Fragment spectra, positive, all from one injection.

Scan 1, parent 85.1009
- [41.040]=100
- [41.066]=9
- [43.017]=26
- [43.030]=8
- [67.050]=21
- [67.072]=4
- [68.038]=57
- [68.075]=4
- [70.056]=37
Ion formula C6H13+; adduct and structure open. A better scan would help confirm this. Some main peaks are unassigned, so the spectrum may be mixed. It comes off at 2601 s.

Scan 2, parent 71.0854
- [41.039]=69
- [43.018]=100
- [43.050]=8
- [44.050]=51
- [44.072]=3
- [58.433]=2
Ion formula C5H11+; adduct and structure open. A better scan would help confirm this. Some main peaks are unassigned, so the spectrum may be mixed. It comes off at 2620 s.

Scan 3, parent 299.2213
- [43.054]=5 (C3H7+)
- [57.071]=20 (C4H9+)
- [67.052]=7
- [71.084]=43
- [81.070]=90 (C6H9+)
- [81.110]=2
- [109.065]=100 (C7H9O+)
- [109.112]=5
- [127.074]=60
- [127.118]=4
- [155.071]=52 (C8H11O3+)
- [165.067]=11
- [167.055]=6
- [211.112]=11
Ion formula probably C17H31O4+. The call may need more than this one scan. Estimated probability 0.61. It comes off at 2704 s.

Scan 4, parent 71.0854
- [41.039]=100 (C3H5+ loss of C2H6)
- [43.052]=26
- [43.065]=4
- [53.038]=45
Ion formula C5H11+; adduct and structure open. Possibly formed in the source. Estimated probability 0.92. It comes off at 2724 s.

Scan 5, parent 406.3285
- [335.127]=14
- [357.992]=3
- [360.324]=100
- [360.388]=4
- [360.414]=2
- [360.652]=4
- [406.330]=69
Candidate ion formulas, none certain: C20H44N3O5+ (46% of fragment height). Precursor loses CH2O2 to 360.324. It comes off at 2595 s.

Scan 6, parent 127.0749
- [41.039]=9 (C3H5+ loss of C4H6O2)
- [43.015]=3
- [43.055]=33
- [57.069]=3
- [57.935]=25
- [65.037]=3
- [79.054]=41 (C6H7+ loss of CH4O2)
- [81.070]=100 (C6H9+ loss of CH2O2)
- [81.102]=4
- [81.114]=3
- [99.080]=3
- [127.075]=9 (C7H11O2+ (precursor))
Ion C7H11O2+, likely [M+H]+ of C7H10O2; structure open. Estimated probability 0.89. It comes off at 2682 s.

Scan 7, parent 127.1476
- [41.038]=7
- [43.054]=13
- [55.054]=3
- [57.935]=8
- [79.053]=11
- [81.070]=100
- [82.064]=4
Ion formula C9H19+; adduct and structure open. Some main peaks are unassigned, so the spectrum may be mixed. It comes off at 2624 s.

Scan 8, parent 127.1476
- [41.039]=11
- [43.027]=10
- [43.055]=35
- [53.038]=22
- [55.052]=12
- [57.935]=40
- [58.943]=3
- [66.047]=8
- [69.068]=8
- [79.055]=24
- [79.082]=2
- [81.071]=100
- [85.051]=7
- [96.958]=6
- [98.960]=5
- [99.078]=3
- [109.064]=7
Ion formula C9H19+; adduct and structure open. Some main peaks are unassigned, so the spectrum may be mixed. It comes off at 2592 s.

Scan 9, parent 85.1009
- [41.039]=100 (C3H5+ loss of C3H8)
- [41.060]=8
- [41.067]=3
Ion formula C6H13+; adduct and structure open. Estimated probability 1.00. It comes off at 2632 s.

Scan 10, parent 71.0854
- [41.036]=81
- [41.064]=5
- [43.018]=33
- [43.031]=4
- [43.055]=38 (C3H7+ loss of C2H4)
- [55.053]=100 (C4H7+ loss of CH4)
- [55.081]=2
Ion formula C5H11+; adduct and structure open. Possibly formed in the source. Estimated probability 0.97. It comes off at 2692 s.

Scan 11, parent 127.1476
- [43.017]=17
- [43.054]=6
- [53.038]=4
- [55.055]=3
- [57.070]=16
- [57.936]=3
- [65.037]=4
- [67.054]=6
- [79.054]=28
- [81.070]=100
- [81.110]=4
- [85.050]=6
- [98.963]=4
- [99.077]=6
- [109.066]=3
Ion formula C9H19+; adduct and structure open. Some main peaks are unassigned, so the spectrum may be mixed. It comes off at 2660 s.

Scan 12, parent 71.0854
- [41.039]=100 (C3H5+ loss of C2H6)
- [41.066]=2
- [42.035]=41
- [42.050]=6
- [43.054]=32 (C3H7+ loss of C2H4)
Ion formula C5H11+; adduct and structure open. Estimated probability 0.99. It comes off at 2587 s.

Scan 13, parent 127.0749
- [41.039]=20 (C3H5+ loss of C4H6O2)
- [43.055]=30 (C3H7+ loss of C4H4O2)
- [53.041]=3
- [55.055]=10 (C4H7+ loss of C3H4O2)
- [57.070]=8 (C4H9+ loss of C3H2O2)
- [57.935]=18
- [77.030]=3
- [79.055]=42 (C6H7+ loss of CH4O2)
- [81.044]=7
- [81.070]=100 (C6H9+ loss of CH2O2)
- [110.094]=9
Ion C7H11O2+, likely [M+H]+ of C7H10O2; structure open. Estimated probability 0.90. It comes off at 2648 s.

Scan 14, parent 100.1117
- [41.039]=3
- [44.050]=36 (C2H6N+ loss of C4H8)
- [55.016]=19
- [55.032]=3
- [55.055]=100 (C4H7+ loss of C2H7N)
- [55.087]=2
- [56.050]=12 (C3H6N+ loss of C3H8)
- [70.942]=13
- [72.081]=15 (C4H10N+ loss of C2H4)
- [83.083]=28
- [100.111]=15
Ion C6H14N+, likely [M+H]+ of C6H13N; structure open. Estimated probability 0.86. It comes off at 2646 s.

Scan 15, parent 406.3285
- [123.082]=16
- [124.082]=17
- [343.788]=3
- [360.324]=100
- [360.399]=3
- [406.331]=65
Candidate ion formulas, none certain: C25H44NO3+ (47% of fragment height). Precursor loses CH2O2 to 360.324. It comes off at 2628 s.

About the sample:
Source: Homo sapiens
Instrument: 6545 Q-TOF LC/MS
This injection: a blank or control run
Dataset: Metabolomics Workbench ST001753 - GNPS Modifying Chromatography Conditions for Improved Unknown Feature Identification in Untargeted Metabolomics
Keywords: GNPS
